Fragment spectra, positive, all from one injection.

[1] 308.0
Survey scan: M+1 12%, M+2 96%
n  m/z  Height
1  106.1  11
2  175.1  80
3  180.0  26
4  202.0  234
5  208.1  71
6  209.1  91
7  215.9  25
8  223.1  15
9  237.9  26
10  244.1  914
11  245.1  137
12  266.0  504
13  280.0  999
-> Likely inorganic or metal-containing ion. A better scan would help confirm this. Estimated probability 0.78. Retention time: 3364 s. Energy setting: 35.

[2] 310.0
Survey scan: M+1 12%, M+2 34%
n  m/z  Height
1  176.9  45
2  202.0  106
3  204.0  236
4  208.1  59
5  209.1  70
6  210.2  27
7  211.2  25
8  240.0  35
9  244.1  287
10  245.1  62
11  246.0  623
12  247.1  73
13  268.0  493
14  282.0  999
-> Likely inorganic or metal-containing ion. A better scan would help confirm this. Estimated probability 0.78. Retention time: 3367 s. Energy setting: 35.

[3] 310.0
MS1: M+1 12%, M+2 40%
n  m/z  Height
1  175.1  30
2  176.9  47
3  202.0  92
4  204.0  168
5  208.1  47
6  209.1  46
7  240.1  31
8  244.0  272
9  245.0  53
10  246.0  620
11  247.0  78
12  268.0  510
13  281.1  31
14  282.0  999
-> Likely inorganic or metal-containing ion. A better scan would help confirm this. Estimated probability 0.78. Retention time: 3364 s. Energy setting: 35.

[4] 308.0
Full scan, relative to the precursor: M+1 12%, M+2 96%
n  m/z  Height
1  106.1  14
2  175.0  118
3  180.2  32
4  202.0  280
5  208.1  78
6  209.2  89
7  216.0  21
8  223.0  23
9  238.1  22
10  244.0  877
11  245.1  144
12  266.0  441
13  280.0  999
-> Likely inorganic or metal-containing ion. A better scan would help confirm this. Estimated probability 0.78. Retention time: 3367 s. Energy setting: 35.

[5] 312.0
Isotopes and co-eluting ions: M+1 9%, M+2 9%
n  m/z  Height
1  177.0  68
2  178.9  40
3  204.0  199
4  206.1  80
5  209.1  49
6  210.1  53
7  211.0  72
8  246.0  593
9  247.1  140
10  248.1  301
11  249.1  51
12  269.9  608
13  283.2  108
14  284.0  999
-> Likely inorganic or metal-containing ion. A better scan would help confirm this. Estimated probability 0.78. Retention time: 3365 s. Energy setting: 35.

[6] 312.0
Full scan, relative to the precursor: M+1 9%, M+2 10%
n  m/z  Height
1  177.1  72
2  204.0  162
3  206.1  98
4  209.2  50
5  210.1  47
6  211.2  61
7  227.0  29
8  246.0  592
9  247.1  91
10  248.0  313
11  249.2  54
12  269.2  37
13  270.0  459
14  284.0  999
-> Likely inorganic or metal-containing ion. A better scan would help confirm this. Estimated probability 0.78. Retention time: 3367 s. Energy setting: 35.

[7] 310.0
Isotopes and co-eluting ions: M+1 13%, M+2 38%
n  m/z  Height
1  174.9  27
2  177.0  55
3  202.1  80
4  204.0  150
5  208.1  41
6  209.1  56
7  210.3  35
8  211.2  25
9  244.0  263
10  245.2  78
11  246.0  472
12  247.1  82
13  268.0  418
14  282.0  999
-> Likely inorganic or metal-containing ion. A better scan would help confirm this. Estimated probability 0.78. Retention time: 3366 s. Energy setting: 35.

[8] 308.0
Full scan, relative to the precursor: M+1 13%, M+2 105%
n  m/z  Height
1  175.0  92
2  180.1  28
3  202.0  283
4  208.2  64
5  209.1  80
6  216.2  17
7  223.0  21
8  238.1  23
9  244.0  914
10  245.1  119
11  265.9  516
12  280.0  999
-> Likely inorganic or metal-containing ion. A better scan would help confirm this. Estimated probability 0.78. Retention time: 3366 s. Energy setting: 35.

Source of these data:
Acquired on: LTQ-FT (Thermo Fisher Scientific)
Run details: blank or medium control
Dataset: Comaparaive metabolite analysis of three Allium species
